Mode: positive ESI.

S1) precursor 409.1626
98.9783 6
107.0498 19 C7H7O+
123.1178 5 C9H15+
131.0041 5
181.0511 7 C9H9O4+
191.0199 4
202.1085 6
221.0357 10
239.0429 4
245.0091 4
249.0294 5
275.0251 6
303.0853 7
409.1639 100 C22H26NaO6+ (precursor)
ID: Likely formula C22H26O6 ([M+Na]+, ion C22H26NaO6+). Another ion of the same compound would help confirm this. Confidence 0.84. RT = 5.3 min

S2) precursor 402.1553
70.0654 15 C4H8N+
107.0490 38 C7H7O+
116.0711 100 C5H10NO2+
137.0951 6
139.0397 19 C7H7O3+
163.0361 12
181.0506 80 C9H9O4+
182.0541 10
193.0490 14 C10H9O4+
195.0657 5 C10H11O4+
202.1078 8 C9H16NO4+
205.0648 4 C15H9O+
221.0393 4
223.0958 10 C12H15O4+
227.0396 5
231.0909 6
236.0803 6
257.0685 8
269.0798 4 C16H13O4+
273.0441 13
275.0801 6
287.0932 40 C16H15O5+
288.0972 4
291.0522 6 C14H11O7+
301.1068 5 C17H17O5+
399.2014 6
399.2720 11
400.2758 8
ID: Likely formula C21H23NO7 ([M+H]+, ion C21H24NO7+). Confidence 0.86. RT = 3.7 min.
Ranked candidates for C21H23NO7 [M+H]+: O=C(CCc1ccc(O)cc1)c1c(O)cc(O)c(CN2CCCC2C(=O)O)c1O (in silico), p=20% | not listed, p=80%

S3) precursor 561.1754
107.0496 25 C7H7O+
139.0386 20 C7H7O3+
149.0132 4
181.0502 100 C9H9O4+
182.0520 9
193.0482 9
194.0584 4
269.0832 6 C16H13O4+
275.0918 6 C15H15O5+
287.0909 92 C16H15O5+
288.0976 23
ID: Tentatively O=C(CCc1ccc(O)cc1)c1c(O)cc(O)c(Cc2c(O)cc(O)c(C(=O)CCc3ccc(O)cc3)c2O)c1O (C31H28O10, [M+H]+). Class: Diarylheptanoids. Confidence 0.67. RT = 6.0 min.
Ranked candidates for C31H28O10 [M+H]+: O=C(CCc1ccc(O)cc1)c1c(O)cc(O)c(Cc2c(O)cc(O)c(C(=O)CCc3ccc(O)cc3)c2O)c1O, p=67% | not listed, p=33%

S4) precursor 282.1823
95.0602 4 C5H7N2+
102.0943 5
110.0715 100 C5H8N3+
111.0756 9
123.1172 6 C9H15+
145.0463 12
149.0098 5
156.0776 48 C6H10N3O2+
202.1072 12
ID: Tentatively His-C8:0, CCCCCCCC(=O)NC(Cc1ncc[nH]1)C(=O)O (C14H23N3O3, [M+H]+). Class: Carboxylic acids and derivatives. Confidence 0.57. RT = 3.5 min.
Ranked candidates for C14H23N3O3 [M+H]+: His-C8:0, CCCCCCCC(=O)NC(Cc1ncc[nH]1)C(=O)O, p=57% | 3-(1H-imidazol-5-yl)-2-(octanoylamino)propanoic acid, CCCCCCCC(=O)NC(Cc1cnc[nH]1)C(=O)O, p=7% | not listed, p=36%

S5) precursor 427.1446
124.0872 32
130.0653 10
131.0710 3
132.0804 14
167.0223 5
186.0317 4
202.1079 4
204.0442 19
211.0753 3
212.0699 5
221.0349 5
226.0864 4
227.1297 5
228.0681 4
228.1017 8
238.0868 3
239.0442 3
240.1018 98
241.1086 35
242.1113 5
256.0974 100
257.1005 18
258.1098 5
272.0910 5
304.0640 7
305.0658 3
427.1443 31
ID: Low-mass fragments fit 132.0804 C9H10N+, 130.0653 C9H8N+. RT = 4.0 min

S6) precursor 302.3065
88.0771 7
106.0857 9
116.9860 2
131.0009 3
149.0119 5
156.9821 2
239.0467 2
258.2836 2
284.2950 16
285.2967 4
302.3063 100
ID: Composition C18H40NO2+; not identified further. A better scan would help confirm this. RT = 5.9 min

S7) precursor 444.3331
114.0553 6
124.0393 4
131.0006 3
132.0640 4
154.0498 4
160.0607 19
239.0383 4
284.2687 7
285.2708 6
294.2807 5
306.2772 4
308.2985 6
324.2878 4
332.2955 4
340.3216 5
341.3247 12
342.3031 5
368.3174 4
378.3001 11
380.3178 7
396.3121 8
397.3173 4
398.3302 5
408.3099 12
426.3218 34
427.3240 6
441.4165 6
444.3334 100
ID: Neutral losses: H2O to 426.3218, 2 H2O to 408.3099, CH2O2 + H2O to 380.3178. Low-mass fragments fit 114.0553 C5H8NO2+. RT = 7.3 min

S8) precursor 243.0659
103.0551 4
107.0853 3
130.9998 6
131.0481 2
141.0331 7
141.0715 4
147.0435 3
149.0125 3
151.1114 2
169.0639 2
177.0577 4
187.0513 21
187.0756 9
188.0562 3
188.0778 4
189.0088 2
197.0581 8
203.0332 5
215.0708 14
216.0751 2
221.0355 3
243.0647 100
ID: Neutral losses: CO to 215.0708. Low-mass fragments fit 103.0551 C8H7+. RT = 4.1 min

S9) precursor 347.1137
98.9765 11
107.0497 77 C7H7O+
108.0521 8
123.1165 7
131.0044 6
139.0393 14 C7H7O3+
145.0483 9
149.0126 18
163.0394 24 C9H7O3+
181.0502 100 C9H9O4+
189.0086 6
193.0530 7
200.0454 5
202.1071 10
203.0240 10
221.0330 9
237.0330 5
239.0435 7
269.0831 8 C16H13O4+ (C2H6O3 lost)
287.0928 20 C16H15O5+ (C2H4O2 lost)
ID: Tentative composition C18H19O7+. Confidence 0.72. RT = 4.8 min

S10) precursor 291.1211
123.0438 4 C7H7O2+
123.1178 4
135.0453 16 C8H7O2+
145.0290 9 C9H5O2+
145.0509 8 C6H9O4+
151.0405 3
153.0186 100 C7H5O4+
154.0223 9
163.0394 43 C9H7O3+
164.0417 4
164.9843 5
202.1067 5
289.0715 9
ID: Likely formula C14H20O5 ([M+Na]+, ion C14H20NaO5+). Another ion of the same compound would help confirm this. Confidence 0.84. RT = 3.9 min

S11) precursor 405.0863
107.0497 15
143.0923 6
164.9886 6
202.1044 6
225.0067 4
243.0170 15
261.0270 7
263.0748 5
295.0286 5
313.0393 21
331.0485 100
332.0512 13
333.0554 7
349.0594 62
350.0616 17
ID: Low-mass fragments fit 143.0923 C5H11N4O+, 107.0497 C7H7O+. RT = 4.4 min

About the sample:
Species: Malus domestica
Instrument: maXis
Material: apple cider
Extract: ethanol-water (9:1)
Method: maXis Impact HD, C18, positive
Strain: Fuji
